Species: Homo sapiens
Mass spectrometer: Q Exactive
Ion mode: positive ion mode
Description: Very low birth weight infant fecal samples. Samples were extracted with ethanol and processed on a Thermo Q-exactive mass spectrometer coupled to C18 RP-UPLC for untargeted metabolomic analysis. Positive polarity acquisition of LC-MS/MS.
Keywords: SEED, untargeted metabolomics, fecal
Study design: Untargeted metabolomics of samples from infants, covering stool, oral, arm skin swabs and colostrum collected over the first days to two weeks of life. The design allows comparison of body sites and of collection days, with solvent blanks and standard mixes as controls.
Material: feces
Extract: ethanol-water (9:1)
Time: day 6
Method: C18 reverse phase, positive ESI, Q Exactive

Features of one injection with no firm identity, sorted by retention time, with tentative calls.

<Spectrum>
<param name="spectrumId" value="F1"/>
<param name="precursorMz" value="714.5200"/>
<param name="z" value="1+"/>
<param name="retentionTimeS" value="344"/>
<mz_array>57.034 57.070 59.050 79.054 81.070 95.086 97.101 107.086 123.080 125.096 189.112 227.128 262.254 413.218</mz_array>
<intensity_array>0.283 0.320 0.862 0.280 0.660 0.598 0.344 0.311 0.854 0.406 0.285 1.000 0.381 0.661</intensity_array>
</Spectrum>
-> Ion formula probably C39H72NO10+. This scan alone may not settle the call.
Peaks:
57.034 C3H5O+
57.070 C4H9+
59.050 C3H7O+
79.054 C6H7+
81.070 C6H9+
95.086 C7H11+
97.101 C7H13+
107.086 C8H11+
123.080 C8H11O+
125.096 C8H13O+
189.112 C9H17O4+
227.128 C12H19O4+
262.254 C18H32N+
413.218 C21H33O8+

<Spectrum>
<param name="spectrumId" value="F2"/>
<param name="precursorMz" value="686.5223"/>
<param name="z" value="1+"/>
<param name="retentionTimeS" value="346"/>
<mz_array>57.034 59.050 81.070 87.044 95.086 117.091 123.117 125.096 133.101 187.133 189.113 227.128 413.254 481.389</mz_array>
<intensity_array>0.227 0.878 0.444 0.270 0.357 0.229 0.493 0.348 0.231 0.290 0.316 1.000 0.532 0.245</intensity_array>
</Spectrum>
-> Ion formula probably C38H72NO9+.
Peaks:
57.034 C3H5O+
59.050 C3H7O+
81.070 C6H9+
87.044 C4H7O2+
95.086 C7H11+
117.091 C6H13O2+
123.117 C9H15+
125.096 C8H13O+
133.101 C10H13+
187.133 C10H19O3+
189.113 C9H17O4+
227.128 C12H19O4+
413.254 C22H37O7+
481.389 C29H53O5+

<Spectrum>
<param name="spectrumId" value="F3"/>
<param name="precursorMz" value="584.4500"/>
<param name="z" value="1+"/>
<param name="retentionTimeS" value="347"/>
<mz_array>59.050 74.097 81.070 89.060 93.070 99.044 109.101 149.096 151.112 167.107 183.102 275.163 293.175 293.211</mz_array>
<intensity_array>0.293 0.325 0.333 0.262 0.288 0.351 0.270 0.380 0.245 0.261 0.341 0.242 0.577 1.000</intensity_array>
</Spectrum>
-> Ion formula probably C33H62NO7+.
Peaks:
59.050 C3H7O+
81.070 C6H9+
93.070 C7H9+
99.044 C5H7O2+
109.101 C8H13+
149.096 C10H13O+
151.112 C10H15O+
167.107 C10H15O2+
183.102 C10H15O3+
275.163 C17H23O3+
293.175 C17H25O4+
293.211 C18H29O3+

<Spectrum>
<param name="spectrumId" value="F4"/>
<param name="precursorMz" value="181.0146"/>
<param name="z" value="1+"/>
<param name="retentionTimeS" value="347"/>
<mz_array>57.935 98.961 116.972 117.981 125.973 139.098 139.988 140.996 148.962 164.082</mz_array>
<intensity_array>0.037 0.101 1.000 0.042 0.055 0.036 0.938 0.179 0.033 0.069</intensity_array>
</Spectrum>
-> Reads as inorganic or metal-containing ion.

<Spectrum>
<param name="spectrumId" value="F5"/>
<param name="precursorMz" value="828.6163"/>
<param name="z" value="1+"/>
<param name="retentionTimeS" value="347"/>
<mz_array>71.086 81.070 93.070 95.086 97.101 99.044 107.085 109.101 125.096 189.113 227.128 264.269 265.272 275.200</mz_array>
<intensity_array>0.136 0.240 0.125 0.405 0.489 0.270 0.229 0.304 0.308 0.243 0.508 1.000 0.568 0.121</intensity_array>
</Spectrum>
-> Fragments with one fitting formula: 125.096 C8H13O+, 109.101 C8H13+, 107.085 C8H11+, 97.101 C7H13+, 95.086 C7H11+, 93.070 C7H9+, 81.070 C6H9+, 71.086 C5H11+.

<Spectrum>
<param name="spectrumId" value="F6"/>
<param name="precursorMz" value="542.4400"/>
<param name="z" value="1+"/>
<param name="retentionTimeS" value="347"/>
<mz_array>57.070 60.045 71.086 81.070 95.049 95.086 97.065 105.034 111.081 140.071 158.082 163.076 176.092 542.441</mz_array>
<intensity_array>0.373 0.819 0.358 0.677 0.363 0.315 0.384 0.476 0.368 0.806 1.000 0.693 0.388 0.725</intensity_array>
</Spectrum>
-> Ion formula probably C31H60NO6+. This scan alone may not settle the call.
Peaks:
57.070 C4H9+
71.086 C5H11+
81.070 C6H9+
95.049 C6H7O+
95.086 C7H11+
97.065 C6H9O+
105.034 C7H5O+
111.081 C7H11O+
158.082 C7H12NO3+
163.076 C10H11O2+
176.092 C7H14NO4+
542.441 C31H60NO6+ precursor

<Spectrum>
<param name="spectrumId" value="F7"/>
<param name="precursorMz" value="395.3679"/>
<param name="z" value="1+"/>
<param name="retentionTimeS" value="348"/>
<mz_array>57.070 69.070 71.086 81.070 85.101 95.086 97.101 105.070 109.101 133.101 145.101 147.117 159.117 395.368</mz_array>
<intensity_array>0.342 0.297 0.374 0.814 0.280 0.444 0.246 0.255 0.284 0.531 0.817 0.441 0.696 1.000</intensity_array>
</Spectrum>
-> Likely formula C29H50O2 ([M+H-2H2O]+, ion C29H47+).
Peaks:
57.070 C4H9+
69.070 C5H9+
71.086 C5H11+
81.070 C6H9+
85.101 C6H13+
95.086 C7H11+
97.101 C7H13+
105.070 C8H9+
109.101 C8H13+
133.101 C10H13+
145.101 C11H13+
147.117 C11H15+
159.117 C12H15+
395.368 C29H47+ precursor

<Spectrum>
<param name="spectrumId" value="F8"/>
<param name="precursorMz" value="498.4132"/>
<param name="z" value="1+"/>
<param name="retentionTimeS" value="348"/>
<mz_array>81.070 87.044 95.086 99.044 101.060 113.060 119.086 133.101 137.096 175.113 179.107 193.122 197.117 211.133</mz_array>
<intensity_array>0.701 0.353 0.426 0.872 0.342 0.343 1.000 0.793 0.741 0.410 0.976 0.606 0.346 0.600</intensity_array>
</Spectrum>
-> Ion formula probably C29H56NO5+. This ion alone may not settle the call.
Peaks:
81.070 C6H9+
87.044 C4H7O2+
95.086 C7H11+
99.044 C5H7O2+
101.060 C5H9O2+
113.060 C6H9O2+
119.086 C9H11+
133.101 C10H13+
137.096 C9H13O+
175.113 C12H15O+
179.107 C11H15O2+
193.122 C12H17O2+
197.117 C11H17O3+
211.133 C12H19O3+
